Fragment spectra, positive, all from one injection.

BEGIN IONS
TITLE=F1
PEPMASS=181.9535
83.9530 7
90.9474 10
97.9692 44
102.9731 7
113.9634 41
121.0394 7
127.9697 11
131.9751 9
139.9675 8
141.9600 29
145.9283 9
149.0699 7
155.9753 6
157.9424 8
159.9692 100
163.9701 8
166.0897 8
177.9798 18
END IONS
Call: Reads as inorganic or metal-containing ion. Eluted at 33 s.

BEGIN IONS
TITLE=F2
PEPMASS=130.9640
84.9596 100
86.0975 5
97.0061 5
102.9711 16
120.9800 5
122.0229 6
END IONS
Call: Reads as inorganic or metal-containing ion. Eluted at 102 s.

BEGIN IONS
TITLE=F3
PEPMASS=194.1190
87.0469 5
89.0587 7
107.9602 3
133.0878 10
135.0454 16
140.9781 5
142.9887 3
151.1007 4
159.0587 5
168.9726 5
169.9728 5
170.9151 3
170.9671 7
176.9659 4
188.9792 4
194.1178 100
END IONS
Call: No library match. Formula: undetermined. Losses from the precursor: C3H9N to 135.0454. Low-mass fragments fit 89.0587 C4H9O2+. Eluted at 121 s.

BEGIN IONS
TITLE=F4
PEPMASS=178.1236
91.0539 2 C7H7+ loss of C4H9NO
119.0490 20 C8H7O+ loss of C3H9N
120.0511 2
120.9782 1
131.9603 2
136.9313 1
138.9667 1
166.0579 1
173.0077 1
178.1235 100 C11H16NO+ precursor
END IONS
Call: The ion is C11H16NO+. This scan alone may not settle the call. Eluted at 126 s.
Candidates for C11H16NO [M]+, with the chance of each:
  (2-formylphenyl)methyl-trimethylazanium, C[N+](C)(C)Cc1ccccc1C=O, p=7%
  trimethyl-(4-methylbenzoyl)azanium, Cc1ccc(C(=O)[N+](C)(C)C)cc1, p=5%
  trimethyl(phenacyl)azanium, C[N+](C)(C)CC(=O)c1ccccc1, p=4%
  none of these, p=84%

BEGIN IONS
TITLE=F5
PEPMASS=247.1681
124.0873 100 C6H10N3+ loss of C6H9N3
125.0836 9
136.9274 9
149.0444 8
167.9181 8
177.9665 6
181.9346 8
189.1122 10 C10H13N4+ loss of C2H6N2
206.1470 10
208.9546 5
230.9972 8
247.1697 14
END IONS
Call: Ion formula probably C12H19N6+. The call may need more than this one scan. Eluted at 134 s.

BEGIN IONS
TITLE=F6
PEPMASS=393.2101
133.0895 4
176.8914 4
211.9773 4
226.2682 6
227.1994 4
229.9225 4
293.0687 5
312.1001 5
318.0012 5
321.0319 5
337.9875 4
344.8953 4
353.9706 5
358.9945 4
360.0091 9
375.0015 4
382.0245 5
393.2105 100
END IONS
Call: The ion is C16H34NaO9+. This ion alone may not settle the call. Eluted at 164 s.

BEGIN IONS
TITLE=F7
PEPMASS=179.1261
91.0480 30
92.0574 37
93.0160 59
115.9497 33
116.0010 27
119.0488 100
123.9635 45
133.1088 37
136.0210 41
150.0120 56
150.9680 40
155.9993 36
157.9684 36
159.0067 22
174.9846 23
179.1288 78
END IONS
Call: Ion formula probably C11H16NO+. The selected precursor is its M+1 isotope peak. Eluted at 165 s.

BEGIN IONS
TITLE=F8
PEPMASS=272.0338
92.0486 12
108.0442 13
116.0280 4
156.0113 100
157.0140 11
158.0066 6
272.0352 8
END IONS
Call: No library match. Candidate ion formulas, none certain: C9H10N3O5S+ (score 0.83, explains 91%). The first would be C9H9N3O5S as [M+H]+. Under C9H10N3O5S+: fragment formulas: 156.0113 C6H6NO2S+, 116.0280 C3H6N3S+, 108.0442 C6H6NO+, 92.0486 C6H6N+. Eluted at 170 s.

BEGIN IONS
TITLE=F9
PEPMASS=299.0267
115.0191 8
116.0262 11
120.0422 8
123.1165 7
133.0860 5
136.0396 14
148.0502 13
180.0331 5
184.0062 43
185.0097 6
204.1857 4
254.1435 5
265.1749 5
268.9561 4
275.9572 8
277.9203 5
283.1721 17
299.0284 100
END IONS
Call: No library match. Formula: undetermined. Eluted at 178 s.

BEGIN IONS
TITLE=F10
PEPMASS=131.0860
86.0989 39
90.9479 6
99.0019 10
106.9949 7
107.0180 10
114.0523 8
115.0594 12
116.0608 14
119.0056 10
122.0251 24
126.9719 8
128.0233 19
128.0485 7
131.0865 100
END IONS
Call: The ion is C10H11+. This scan alone may not settle the call. Eluted at 203 s.

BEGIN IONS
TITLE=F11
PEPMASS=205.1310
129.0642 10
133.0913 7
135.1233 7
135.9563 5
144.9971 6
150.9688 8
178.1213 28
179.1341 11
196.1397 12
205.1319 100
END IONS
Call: The ion is C10H18N2NaO+. This scan alone may not settle the call. Eluted at 209 s.

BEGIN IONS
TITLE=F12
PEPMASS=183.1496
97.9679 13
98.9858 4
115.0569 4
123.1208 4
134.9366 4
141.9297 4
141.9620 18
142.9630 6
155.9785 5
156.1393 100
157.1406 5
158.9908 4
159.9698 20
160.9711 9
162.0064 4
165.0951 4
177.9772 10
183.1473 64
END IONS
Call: The ion is C10H19N2O+. This scan alone may not settle the call. Eluted at 210 s.

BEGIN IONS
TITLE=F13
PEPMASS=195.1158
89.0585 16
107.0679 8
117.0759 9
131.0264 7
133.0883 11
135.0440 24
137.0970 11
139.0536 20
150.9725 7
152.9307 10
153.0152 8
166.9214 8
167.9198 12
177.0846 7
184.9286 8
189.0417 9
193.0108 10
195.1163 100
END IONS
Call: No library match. Formula: undetermined. Losses from the precursor: C4H8 to 139.0536. Low-mass fragments fit 89.0585 C4H9O2+. Eluted at 241 s.

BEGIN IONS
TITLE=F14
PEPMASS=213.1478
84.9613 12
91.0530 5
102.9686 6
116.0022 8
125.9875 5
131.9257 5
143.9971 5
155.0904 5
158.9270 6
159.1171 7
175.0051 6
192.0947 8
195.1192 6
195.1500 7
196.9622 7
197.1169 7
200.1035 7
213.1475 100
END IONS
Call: Ion formula probably C12H21O3+. This scan alone may not settle the call. Eluted at 244 s.

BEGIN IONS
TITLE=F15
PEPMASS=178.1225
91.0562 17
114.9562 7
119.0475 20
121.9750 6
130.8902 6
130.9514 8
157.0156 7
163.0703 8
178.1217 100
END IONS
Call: The ion is C11H16NO+. Eluted at 245 s.

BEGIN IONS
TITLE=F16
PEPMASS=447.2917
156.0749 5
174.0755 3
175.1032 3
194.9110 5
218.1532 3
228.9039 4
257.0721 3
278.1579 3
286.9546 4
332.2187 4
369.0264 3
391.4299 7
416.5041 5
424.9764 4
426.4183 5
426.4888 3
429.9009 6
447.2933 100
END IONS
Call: Ion formula probably C21H44NaO8+. This ion alone may not settle the call. Eluted at 252 s.

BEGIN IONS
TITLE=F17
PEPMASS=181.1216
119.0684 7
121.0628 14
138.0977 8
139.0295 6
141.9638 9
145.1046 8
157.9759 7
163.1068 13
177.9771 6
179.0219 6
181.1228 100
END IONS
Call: The ion is C11H17O2+. This scan alone may not settle the call. Eluted at 260 s.

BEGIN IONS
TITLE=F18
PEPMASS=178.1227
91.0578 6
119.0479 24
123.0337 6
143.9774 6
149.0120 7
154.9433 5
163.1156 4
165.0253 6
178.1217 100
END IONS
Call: The ion is C11H16NO+. This scan alone may not settle the call. Eluted at 283 s.

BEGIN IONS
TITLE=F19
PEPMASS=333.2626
81.0703 14 C6H9+
97.1019 7 C7H13+
109.0997 15
113.0956 18 C7H13O+
127.1095 13
135.1145 9
153.1276 11 C10H17O+ loss of C8H20O4
163.1488 12 C12H19+ loss of C6H18O5
169.1248 14
184.1429 12
187.1364 25
203.1302 9
243.2137 9
262.2281 10 C18H30O+•
279.2296 100 C18H31O2+ loss of 3 H2O
280.2208 9
280.2374 11
331.1914 8
END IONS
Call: Ion formula probably C18H37O5+. Eluted at 294 s.

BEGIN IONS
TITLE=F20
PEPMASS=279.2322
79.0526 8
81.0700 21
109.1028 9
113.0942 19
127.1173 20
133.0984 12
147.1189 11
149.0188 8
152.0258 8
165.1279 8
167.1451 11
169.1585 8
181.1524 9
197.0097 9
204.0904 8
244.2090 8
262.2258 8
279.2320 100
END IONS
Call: Ion formula probably C18H31O2+. Eluted at 295 s.

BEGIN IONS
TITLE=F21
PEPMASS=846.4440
119.0840 5
135.0790 6
136.0838 3
145.0453 3
152.0105 2
281.1390 4
415.2115 24 C24H31O6+
416.2177 7
430.4977 3
432.2354 11 C24H34NO6+
433.2347 5 C28H33O4+
434.6638 4
435.7614 2
437.1929 100 C26H29O6+
438.1924 12 C25H28NO6+
439.6989 3
466.7983 3
622.7739 3
END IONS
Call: Ion formula probably C48H64NO12+. This ion alone may not settle the call. Eluted at 319 s.

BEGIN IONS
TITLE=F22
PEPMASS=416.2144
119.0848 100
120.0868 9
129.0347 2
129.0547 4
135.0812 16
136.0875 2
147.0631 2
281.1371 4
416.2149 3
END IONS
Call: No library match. Formula: undetermined. Low-mass fragments fit 135.0812 C9H11O+, 119.0848 C9H11+. Eluted at 319 s.

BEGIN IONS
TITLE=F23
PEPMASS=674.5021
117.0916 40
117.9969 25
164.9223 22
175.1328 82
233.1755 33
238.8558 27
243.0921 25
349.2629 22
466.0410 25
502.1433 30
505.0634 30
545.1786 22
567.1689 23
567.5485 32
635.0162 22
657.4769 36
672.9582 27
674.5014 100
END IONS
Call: Ion formula probably C33H72NO12+. This scan alone may not settle the call. Much of the strong signal is not assigned to this ion. Eluted at 325 s.

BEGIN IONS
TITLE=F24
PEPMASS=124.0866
107.0604 13 C6H7N2+ loss of NH3
116.9720 3
124.0869 100 C6H10N3+ precursor
END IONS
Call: Ion C6H10N3+, likely [M+H]+ of C6H9N3; structure open. This scan alone may not settle the call. Eluted at 327 s.
Candidates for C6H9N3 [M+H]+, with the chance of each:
  2-amino-4,6-dimethylpyrimidine, Cc1cc(C)nc(N)n1, p=37%
  2,5-dimethylpyrimidin-4-amine, Cc1ncc(C)c(N)n1, p=6%
  2,4-dimethylidene-1H-pyrimidin-6-amine, C=C1C=C(N)NC(=C)N1, p=5%
  none of these, p=52%

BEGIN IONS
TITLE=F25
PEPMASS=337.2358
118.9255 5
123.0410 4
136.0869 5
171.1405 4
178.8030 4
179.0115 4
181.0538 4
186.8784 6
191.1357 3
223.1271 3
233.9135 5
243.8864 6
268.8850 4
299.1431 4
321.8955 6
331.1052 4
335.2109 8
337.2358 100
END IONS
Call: Ion formula probably C20H33O4+. This scan alone may not settle the call. Eluted at 335 s.

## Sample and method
Acquired on: maXis
Study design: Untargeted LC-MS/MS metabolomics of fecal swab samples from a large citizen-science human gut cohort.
Sample metadata: run type: blank
Project: AmericanGut3K dataset
